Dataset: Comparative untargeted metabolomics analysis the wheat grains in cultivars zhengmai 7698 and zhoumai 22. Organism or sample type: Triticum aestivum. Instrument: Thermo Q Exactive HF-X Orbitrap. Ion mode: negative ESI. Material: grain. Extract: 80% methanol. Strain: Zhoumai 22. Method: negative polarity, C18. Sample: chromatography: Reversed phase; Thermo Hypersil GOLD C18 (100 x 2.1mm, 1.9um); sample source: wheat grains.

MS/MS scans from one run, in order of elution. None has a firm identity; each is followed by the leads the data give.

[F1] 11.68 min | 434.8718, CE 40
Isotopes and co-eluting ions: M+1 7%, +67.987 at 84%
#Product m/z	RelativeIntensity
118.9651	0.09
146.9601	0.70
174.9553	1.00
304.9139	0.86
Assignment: Likely inorganic or metal-containing ion.

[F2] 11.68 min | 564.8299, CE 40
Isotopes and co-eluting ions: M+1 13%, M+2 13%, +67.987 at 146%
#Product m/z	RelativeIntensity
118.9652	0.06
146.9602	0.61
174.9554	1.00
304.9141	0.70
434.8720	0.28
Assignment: Likely inorganic or metal-containing ion.

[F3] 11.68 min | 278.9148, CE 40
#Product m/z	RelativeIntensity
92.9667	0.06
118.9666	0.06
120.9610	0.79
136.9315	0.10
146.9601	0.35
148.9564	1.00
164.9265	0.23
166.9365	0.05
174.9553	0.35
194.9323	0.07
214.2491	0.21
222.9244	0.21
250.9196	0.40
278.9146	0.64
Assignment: Likely inorganic or metal-containing ion. The spectrum may be mixed.

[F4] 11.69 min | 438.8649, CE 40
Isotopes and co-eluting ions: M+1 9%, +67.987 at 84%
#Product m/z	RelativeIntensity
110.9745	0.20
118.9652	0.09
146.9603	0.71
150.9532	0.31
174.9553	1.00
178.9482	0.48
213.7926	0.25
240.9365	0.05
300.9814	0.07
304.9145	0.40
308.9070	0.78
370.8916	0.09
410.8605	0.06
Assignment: Likely inorganic or metal-containing ion.

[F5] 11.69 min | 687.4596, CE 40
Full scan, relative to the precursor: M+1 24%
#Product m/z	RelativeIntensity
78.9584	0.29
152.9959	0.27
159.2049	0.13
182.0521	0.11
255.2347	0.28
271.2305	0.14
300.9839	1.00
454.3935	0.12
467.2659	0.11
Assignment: Best ion formula, uncertain: C37H68O9P-. This scan alone may not settle the call.

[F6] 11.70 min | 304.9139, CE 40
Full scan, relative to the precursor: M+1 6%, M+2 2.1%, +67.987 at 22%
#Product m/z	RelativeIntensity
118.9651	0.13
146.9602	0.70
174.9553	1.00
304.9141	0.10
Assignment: Likely inorganic or metal-containing ion.

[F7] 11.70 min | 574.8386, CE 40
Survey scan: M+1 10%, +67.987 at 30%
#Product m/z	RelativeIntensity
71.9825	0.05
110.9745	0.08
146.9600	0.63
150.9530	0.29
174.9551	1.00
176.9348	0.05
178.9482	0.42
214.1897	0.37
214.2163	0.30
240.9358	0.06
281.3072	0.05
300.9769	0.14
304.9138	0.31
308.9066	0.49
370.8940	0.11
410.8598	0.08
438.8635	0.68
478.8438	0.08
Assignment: Likely inorganic or metal-containing ion.

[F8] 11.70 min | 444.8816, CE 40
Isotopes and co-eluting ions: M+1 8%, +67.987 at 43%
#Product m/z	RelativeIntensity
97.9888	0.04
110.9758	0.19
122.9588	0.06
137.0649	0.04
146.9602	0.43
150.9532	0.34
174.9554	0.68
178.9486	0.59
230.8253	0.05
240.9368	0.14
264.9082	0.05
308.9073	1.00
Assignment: Likely inorganic or metal-containing ion.
